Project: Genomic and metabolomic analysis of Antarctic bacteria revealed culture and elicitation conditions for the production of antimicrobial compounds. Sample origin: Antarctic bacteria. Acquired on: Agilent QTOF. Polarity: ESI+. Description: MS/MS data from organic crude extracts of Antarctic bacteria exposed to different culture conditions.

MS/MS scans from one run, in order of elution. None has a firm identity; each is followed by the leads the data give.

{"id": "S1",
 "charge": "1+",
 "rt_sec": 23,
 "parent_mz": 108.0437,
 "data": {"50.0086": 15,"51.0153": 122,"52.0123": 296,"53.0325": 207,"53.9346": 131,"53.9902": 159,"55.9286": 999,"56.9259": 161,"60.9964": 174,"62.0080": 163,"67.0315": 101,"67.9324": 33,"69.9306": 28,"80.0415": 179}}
Composition C6H6NO+; not identified further. A better scan would help confirm this. Some main peaks are unassigned, so the spectrum may be mixed.

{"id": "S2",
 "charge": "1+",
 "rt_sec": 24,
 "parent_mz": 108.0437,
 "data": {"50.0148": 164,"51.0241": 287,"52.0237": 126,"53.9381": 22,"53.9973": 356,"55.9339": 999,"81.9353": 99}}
Ion C6H6NO+, likely [M+H]+ of C6H5NO; structure open. Some main peaks are unassigned, so the spectrum may be mixed.

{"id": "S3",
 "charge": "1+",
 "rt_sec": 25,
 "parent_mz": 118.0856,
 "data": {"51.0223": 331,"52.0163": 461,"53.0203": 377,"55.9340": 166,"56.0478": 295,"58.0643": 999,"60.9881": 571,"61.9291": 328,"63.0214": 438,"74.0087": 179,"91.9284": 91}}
Composition C5H12NO2+; not identified further. Some main peaks are unassigned, so the spectrum may be mixed.

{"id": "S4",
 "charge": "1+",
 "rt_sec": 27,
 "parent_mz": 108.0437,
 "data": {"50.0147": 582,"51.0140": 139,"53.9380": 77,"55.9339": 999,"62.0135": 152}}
Composition C6H6NO+; not identified further. A better scan would help confirm this. Some main peaks are unassigned, so the spectrum may be mixed.

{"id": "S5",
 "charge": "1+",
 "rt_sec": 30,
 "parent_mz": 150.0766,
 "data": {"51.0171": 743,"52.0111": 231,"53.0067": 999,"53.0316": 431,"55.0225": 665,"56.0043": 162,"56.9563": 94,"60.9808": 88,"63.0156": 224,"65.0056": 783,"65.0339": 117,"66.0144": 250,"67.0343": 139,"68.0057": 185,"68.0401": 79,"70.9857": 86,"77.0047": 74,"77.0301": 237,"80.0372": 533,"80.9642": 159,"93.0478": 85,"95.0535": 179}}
Best ion formula, uncertain: C6H8N5+. A better scan would help confirm this. Some main peaks are unassigned, so the spectrum may be mixed.

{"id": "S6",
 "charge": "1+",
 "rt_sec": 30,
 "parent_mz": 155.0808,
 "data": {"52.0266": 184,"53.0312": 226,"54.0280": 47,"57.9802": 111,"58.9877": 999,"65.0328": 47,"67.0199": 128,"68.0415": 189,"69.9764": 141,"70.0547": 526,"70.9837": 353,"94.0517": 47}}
Best ion formula, uncertain: C7H11N2O2+. A better scan would help confirm this. Some main peaks are unassigned, so the spectrum may be mixed.

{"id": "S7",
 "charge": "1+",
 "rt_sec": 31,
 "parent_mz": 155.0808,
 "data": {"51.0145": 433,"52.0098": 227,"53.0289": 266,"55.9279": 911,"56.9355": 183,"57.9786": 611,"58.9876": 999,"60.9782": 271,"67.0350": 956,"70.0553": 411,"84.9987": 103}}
Best ion formula, uncertain: C7H11N2O2+. Some main peaks are unassigned, so the spectrum may be mixed.

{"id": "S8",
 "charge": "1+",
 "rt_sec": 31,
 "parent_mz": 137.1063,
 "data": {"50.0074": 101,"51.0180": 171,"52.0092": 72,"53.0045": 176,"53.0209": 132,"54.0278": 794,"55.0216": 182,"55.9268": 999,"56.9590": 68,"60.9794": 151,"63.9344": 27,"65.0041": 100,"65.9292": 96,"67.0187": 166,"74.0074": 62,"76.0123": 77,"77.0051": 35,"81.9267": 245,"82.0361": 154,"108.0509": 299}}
Composition C8H13N2+; not identified further. A better scan would help confirm this. Some main peaks are unassigned, so the spectrum may be mixed.

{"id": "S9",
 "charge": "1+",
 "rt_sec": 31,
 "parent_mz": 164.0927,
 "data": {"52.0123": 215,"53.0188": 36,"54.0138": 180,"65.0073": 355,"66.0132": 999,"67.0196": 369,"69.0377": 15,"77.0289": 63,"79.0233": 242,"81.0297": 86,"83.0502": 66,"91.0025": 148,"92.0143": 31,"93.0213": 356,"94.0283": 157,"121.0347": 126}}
Composition C7H10N5+; not identified further. A better scan would help confirm this. Some main peaks are unassigned, so the spectrum may be mixed.

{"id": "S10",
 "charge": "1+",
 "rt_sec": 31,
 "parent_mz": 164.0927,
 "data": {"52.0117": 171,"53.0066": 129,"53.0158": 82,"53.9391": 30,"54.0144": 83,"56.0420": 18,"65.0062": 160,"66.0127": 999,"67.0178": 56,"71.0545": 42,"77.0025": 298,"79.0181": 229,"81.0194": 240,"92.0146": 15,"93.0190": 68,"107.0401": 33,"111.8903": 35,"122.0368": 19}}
Composition C7H10N5+; not identified further. A better scan would help confirm this. Some main peaks are unassigned, so the spectrum may be mixed.

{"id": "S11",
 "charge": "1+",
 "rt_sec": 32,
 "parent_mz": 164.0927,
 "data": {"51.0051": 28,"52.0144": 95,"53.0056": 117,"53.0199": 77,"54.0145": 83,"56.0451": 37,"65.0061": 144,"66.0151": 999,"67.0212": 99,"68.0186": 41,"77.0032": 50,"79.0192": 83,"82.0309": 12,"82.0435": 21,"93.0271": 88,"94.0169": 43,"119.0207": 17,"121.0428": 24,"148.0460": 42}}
Composition C7H10N5+; not identified further. A better scan would help confirm this. Some main peaks are unassigned, so the spectrum may be mixed.

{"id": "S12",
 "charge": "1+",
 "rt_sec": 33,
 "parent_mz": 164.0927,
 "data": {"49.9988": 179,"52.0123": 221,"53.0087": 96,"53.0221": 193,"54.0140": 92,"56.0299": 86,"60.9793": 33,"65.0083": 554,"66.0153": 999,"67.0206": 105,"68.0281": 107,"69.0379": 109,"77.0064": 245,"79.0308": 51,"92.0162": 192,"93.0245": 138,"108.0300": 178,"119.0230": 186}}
Composition C7H10N5+; not identified further. A better scan would help confirm this. Some main peaks are unassigned, so the spectrum may be mixed.

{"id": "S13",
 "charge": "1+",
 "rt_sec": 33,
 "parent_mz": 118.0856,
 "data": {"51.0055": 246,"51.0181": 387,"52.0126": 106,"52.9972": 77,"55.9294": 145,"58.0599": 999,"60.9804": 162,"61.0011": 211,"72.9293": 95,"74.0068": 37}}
Composition C5H12NO2+; not identified further. A better scan would help confirm this. Some main peaks are unassigned, so the spectrum may be mixed.

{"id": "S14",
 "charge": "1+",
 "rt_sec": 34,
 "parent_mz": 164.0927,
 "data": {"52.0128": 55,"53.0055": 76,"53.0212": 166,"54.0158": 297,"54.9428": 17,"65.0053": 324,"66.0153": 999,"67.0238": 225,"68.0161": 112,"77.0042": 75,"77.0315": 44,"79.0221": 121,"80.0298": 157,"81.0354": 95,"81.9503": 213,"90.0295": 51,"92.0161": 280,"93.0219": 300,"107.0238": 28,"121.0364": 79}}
Composition C7H10N5+; not identified further. A better scan would help confirm this. Some main peaks are unassigned, so the spectrum may be mixed.

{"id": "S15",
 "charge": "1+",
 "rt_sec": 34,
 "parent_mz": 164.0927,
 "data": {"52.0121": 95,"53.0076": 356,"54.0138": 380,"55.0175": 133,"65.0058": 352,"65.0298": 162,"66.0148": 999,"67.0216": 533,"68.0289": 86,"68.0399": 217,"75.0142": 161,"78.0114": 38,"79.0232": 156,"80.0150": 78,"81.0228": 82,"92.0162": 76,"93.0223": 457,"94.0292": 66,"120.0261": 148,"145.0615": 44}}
Composition C7H10N5+; not identified further. A better scan would help confirm this. Some main peaks are unassigned, so the spectrum may be mixed.

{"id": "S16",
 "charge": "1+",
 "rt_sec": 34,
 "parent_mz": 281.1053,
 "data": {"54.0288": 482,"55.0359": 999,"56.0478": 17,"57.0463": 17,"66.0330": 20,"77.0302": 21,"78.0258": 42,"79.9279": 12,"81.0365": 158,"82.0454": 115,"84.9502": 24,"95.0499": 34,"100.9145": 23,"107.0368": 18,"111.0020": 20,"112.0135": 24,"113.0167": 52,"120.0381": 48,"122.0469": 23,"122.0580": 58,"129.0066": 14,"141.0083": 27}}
Best ion formula, uncertain: C18H14N2Na+. Another ion of the same compound would help confirm this. Some main peaks are unassigned, so the spectrum may be mixed.

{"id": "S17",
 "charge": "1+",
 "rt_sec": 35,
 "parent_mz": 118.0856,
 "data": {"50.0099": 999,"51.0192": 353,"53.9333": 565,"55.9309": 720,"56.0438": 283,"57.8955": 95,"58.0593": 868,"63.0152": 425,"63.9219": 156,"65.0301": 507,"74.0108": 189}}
Best ion formula, uncertain: C5H12NO2+. Some main peaks are unassigned, so the spectrum may be mixed.

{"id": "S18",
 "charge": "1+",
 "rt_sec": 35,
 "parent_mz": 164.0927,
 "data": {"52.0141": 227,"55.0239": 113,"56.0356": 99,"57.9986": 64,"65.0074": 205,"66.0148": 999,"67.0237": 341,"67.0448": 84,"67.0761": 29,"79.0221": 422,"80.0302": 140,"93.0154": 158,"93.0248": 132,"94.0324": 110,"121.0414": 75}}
Composition C7H10N5+; not identified further. A better scan would help confirm this. Some main peaks are unassigned, so the spectrum may be mixed.

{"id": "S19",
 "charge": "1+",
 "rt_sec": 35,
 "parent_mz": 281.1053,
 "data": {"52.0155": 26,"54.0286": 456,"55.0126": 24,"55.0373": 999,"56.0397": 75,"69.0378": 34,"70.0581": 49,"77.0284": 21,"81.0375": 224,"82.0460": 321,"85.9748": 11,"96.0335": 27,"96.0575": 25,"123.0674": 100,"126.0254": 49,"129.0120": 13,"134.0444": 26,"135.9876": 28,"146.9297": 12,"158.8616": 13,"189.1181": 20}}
Best ion formula, uncertain: C18H14N2Na+. Another ion of the same compound would help confirm this. Some main peaks are unassigned, so the spectrum may be mixed.

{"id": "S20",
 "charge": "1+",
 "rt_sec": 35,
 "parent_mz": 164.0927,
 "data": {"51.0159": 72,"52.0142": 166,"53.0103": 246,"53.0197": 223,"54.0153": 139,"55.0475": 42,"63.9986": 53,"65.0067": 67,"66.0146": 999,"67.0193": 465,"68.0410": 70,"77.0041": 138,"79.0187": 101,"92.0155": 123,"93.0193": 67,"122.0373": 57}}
Best ion formula, uncertain: C7H10N5+. Some main peaks are unassigned, so the spectrum may be mixed.

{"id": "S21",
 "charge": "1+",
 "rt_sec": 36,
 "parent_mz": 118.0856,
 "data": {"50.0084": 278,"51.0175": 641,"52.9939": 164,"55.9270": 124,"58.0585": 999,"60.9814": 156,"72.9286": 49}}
Composition C5H12NO2+; not identified further. A better scan would help confirm this. Some main peaks are unassigned, so the spectrum may be mixed.

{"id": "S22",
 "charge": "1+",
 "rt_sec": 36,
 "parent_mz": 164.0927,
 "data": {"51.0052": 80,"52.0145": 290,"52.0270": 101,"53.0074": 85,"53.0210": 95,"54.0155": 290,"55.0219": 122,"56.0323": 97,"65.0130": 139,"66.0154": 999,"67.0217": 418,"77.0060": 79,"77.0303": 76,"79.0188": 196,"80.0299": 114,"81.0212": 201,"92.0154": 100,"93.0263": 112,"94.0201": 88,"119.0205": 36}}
Best ion formula, uncertain: C7H10N5+. A better scan would help confirm this. Some main peaks are unassigned, so the spectrum may be mixed.
